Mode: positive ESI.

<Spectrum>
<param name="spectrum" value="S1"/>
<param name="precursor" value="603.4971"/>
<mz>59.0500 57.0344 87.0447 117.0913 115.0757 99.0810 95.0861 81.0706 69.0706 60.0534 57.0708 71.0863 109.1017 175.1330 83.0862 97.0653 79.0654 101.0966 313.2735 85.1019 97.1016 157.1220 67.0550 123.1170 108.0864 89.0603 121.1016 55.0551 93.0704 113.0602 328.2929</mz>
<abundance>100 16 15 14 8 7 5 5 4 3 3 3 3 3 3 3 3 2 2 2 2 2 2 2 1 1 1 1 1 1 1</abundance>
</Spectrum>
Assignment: Fragments with one fitting formula: 117.0913 C6H13O2+, 115.0757 C6H11O2+, 99.0810 C6H11O+, 95.0861 C7H11+, 87.0447 C4H7O2+, 81.0706 C6H9+, 59.0500 C3H7O+. Retention time: 59.5 min.

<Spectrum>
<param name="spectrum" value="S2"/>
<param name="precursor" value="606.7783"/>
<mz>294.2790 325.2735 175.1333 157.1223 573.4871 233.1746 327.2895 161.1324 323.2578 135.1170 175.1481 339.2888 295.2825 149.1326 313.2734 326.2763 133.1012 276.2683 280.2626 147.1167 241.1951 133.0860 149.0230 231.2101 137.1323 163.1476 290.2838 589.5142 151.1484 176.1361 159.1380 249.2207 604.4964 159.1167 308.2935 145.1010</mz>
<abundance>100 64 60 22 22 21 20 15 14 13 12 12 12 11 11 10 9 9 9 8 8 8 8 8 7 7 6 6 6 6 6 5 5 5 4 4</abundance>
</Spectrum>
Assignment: Fragments with one fitting formula: 151.1484 C11H19+, 149.1326 C11H17+, 135.1170 C10H15+. Retention time: 59.6 min.

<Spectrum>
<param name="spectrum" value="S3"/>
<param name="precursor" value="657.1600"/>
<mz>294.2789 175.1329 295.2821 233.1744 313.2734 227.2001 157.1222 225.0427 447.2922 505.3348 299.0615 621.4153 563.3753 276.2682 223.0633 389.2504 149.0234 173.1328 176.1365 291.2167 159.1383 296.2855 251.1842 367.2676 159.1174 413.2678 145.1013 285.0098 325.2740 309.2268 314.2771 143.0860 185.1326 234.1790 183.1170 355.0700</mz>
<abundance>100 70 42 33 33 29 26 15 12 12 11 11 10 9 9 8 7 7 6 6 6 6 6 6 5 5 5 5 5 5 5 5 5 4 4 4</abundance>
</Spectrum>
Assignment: Fragments with one fitting formula: 173.1328 C13H17+, 159.1383 C9H19O2+, 159.1174 C12H15+, 145.1013 C11H13+. Retention time: 59.5 min.

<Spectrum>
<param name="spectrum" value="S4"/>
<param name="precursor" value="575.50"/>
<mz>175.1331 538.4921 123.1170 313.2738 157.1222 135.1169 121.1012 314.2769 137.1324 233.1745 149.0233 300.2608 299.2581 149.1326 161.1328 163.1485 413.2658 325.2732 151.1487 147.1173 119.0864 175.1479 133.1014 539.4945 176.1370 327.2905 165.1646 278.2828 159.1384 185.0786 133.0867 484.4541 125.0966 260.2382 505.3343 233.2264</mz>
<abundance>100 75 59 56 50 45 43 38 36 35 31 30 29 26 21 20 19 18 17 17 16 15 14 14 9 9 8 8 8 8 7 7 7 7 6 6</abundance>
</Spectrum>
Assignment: Fragments with one fitting formula: 165.1646 C12H21+, 163.1485 C12H19+, 161.1328 C12H17+, 159.1384 C9H19O2+, 151.1487 C11H19+, 149.1326 C11H17+, 147.1173 C11H15+, 135.1169 C10H15+, 125.0966 C8H13O+, 123.1170 C9H15+, 121.1012 C9H13+, 119.0864 C9H11+. Retention time: 59.5 min.

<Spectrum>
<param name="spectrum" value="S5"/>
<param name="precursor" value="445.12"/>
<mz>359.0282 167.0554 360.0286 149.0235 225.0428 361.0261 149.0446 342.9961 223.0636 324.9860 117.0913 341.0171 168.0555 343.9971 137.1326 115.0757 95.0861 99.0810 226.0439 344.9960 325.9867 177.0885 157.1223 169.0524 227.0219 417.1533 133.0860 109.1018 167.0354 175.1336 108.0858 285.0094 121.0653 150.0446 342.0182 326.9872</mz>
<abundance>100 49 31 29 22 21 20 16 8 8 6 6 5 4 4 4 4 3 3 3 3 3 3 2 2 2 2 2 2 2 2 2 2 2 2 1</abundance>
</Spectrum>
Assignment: Reads as siloxane background ion. Confidence 0.95. Retention time: 59.6 min.

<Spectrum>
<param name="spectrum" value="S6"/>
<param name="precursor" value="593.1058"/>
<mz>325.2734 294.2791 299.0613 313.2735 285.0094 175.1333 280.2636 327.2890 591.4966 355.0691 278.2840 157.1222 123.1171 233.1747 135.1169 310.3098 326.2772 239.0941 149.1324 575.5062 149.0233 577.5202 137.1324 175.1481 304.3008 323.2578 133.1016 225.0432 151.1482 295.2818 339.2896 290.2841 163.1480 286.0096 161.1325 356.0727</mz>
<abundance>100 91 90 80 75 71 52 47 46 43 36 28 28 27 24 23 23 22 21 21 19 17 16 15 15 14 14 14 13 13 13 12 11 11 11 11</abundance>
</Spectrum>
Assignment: Fragments with one fitting formula: 135.1169 C10H15+, 123.1171 C9H15+. Retention time: 59.5 min.

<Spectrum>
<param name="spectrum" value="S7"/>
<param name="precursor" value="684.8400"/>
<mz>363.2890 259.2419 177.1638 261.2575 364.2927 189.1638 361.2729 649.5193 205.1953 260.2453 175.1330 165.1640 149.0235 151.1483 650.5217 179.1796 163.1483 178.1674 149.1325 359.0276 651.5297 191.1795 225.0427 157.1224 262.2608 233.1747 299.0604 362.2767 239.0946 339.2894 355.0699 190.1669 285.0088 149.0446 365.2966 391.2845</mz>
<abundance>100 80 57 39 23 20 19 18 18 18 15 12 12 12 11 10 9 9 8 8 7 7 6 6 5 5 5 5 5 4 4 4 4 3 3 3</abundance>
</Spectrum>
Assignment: Fragments with one fitting formula: 165.1640 C12H21+, 163.1483 C12H19+, 151.1483 C11H19+. Retention time: 59.6 min.

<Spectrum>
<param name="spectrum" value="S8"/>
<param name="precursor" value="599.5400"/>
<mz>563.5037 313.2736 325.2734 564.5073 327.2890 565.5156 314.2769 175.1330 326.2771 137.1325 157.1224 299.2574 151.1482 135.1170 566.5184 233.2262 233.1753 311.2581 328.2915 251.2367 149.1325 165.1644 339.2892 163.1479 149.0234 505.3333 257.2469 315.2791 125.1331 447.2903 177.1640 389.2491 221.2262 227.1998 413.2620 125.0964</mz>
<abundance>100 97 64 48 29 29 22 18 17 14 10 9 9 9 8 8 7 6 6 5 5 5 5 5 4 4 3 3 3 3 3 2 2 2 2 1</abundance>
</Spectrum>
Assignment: Fragments with one fitting formula: 151.1482 C11H19+, 137.1325 C10H17+, 135.1170 C10H15+. Retention time: 59.5 min.

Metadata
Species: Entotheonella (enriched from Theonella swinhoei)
Instrument: Q Exactive
Project: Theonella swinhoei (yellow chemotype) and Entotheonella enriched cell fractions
